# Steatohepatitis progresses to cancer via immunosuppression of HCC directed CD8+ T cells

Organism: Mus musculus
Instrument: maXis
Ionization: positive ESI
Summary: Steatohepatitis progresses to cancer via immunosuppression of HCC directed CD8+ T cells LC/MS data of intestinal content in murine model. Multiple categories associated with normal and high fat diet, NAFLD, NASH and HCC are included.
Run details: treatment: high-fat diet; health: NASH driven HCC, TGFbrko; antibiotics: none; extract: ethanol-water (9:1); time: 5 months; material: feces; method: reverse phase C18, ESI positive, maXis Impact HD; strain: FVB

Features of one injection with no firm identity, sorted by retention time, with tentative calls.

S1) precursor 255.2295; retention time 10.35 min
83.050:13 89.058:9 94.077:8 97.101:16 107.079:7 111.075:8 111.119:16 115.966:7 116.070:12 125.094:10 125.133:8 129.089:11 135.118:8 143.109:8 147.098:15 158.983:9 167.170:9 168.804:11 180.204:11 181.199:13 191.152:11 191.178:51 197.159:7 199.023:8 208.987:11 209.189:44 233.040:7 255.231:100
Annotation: Neutral losses: C2H6O to 209.189. Low-mass fragments fit 97.101 C7H13+. No formula scored well. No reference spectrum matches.

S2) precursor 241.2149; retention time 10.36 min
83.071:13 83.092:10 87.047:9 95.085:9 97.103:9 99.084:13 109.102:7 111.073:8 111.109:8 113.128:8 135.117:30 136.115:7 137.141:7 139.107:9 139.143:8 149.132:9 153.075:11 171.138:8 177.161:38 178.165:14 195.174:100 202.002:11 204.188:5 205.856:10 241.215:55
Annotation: Neutral losses: C2H6O to 195.174. Low-mass fragments fit 95.085 C7H11+. No formula scored well. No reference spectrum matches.

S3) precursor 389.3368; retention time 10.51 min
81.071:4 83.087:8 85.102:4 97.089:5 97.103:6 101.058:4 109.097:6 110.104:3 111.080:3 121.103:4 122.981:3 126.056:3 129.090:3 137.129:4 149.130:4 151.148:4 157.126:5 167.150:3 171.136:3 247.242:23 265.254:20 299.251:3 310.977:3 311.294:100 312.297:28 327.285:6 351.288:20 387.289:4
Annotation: Candidate ion formulas, none certain: C21H45N2O4+ (42% of fragment height). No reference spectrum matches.

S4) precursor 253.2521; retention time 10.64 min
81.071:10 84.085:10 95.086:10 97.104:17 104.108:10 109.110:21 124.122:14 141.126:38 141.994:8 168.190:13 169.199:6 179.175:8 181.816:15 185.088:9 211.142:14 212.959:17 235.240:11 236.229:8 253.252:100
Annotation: The ion is C17H33O+. May be an in-source fragment. Some main peaks are unassigned, so the spectrum may be mixed.

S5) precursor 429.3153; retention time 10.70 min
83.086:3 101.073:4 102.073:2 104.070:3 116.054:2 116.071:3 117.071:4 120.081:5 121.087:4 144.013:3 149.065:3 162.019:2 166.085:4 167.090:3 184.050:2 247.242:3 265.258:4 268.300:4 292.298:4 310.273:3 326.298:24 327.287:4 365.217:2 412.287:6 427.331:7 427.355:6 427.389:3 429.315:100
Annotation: Low-mass fragments fit 121.087 C5H13O3+, 120.081 C8H10N+, 117.071 C9H9+, 116.071 C5H10NO2+, 104.070 C4H10NO2+, 83.086 C6H11+. No formula scored well. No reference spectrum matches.

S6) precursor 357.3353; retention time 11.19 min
81.073:5 83.090:9 95.084:6 97.103:19 107.085:6 121.082:4 121.102:4[C9H13+] 125.129:4 129.091:5[C7H13O2+] 135.116:15 139.151:5 143.116:3 149.130:9 158.126:5 163.140:7 191.176:8 198.895:5 219.037:3 251.233:5 265.257:6 275.267:17 293.283:45[C20H37O+] 294.284:4 339.256:4 339.327:100[C22H43O2+] 340.330:31 341.330:6 342.336:3
Annotation: Ion C22H45O3+, likely [M+H]+ of C22H44O3; structure open. Estimated probability 0.81.

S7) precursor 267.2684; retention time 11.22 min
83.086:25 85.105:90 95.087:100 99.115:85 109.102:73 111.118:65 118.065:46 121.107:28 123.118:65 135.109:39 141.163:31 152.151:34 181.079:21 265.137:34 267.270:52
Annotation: Ion C18H35O+, likely [M+H]+ of C18H34O; structure open. Some main peaks are unassigned, so the spectrum may be mixed.

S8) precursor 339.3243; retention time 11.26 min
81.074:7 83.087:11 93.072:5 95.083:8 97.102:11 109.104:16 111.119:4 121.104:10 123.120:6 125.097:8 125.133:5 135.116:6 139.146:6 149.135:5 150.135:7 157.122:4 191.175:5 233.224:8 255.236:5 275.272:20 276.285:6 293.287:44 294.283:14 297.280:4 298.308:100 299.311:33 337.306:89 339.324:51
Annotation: Low-mass fragments fit 125.133 C9H17+, 125.097 C8H13O+, 97.102 C7H13+, 83.087 C6H11+. No formula scored well. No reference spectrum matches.

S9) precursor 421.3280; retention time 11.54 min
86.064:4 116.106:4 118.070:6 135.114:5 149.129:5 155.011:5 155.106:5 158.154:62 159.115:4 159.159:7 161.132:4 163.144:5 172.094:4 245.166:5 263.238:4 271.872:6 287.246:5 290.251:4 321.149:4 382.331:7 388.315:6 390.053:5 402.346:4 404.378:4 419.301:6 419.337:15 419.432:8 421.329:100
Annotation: Low-mass fragments fit 163.144 C7H19N2O2+, 161.132 C12H17+, 149.129 C6H17N2O2+. No formula scored well. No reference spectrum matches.

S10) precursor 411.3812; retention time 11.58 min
95.089:5 109.101:100[C8H13+] 110.105:8 127.108:17 133.102:4[C10H13+] 147.014:5 152.142:8 173.176:5 184.071:4 184.979:4 203.177:4 208.038:6 220.019:5 227.956:4 248.999:4 264.267:4 281.201:4 301.133:4 324.186:4 364.358:5 365.311:4 378.728:5 390.730:4 391.869:6 393.370:5 409.170:6 409.327:6 409.388:31
Annotation: Best ion formula, uncertain: C26H51O3+. Estimated probability 0.57.

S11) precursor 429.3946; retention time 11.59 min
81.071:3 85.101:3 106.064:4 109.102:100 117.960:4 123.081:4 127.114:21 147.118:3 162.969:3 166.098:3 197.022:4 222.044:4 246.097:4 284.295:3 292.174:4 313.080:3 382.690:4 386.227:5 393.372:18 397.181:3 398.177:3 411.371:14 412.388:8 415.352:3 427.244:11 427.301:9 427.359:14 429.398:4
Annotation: Low-mass fragments fit 109.102 C8H13+. Candidate ion formulas, none certain: C26H53O4+ (31% of fragment height). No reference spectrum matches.

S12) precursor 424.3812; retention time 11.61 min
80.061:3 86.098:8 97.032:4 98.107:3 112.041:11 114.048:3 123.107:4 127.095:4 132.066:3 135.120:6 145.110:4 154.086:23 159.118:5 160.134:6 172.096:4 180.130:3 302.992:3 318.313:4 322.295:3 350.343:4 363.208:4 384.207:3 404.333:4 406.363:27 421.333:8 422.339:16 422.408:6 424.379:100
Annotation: Low-mass fragments fit 160.134 C8H18NO2+, 159.118 C12H15+, 132.066 C5H10NO3+. No formula scored well. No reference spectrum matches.

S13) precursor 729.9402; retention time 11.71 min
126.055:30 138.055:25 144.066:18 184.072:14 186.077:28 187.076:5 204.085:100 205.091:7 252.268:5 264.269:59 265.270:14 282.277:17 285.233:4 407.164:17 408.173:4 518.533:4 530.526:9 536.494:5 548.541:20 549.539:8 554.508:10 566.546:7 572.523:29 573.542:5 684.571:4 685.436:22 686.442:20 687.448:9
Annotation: Low-mass fragments fit 144.066 C6H10NO3+, 126.055 C6H8NO2+. No formula scored well. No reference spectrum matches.

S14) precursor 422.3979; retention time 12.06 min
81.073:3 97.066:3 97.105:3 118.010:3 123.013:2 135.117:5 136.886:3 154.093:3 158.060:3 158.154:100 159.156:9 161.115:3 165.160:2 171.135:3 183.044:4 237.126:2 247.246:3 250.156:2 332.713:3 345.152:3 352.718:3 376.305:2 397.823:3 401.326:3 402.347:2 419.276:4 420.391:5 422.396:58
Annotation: Low-mass fragments fit 135.117 C10H15+. Candidate ion formulas, none certain: C27H52NO2+ (35% of fragment height). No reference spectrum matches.

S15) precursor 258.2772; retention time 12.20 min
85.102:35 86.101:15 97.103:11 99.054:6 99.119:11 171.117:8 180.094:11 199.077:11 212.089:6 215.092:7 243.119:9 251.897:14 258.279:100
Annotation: No formula scored well. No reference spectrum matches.
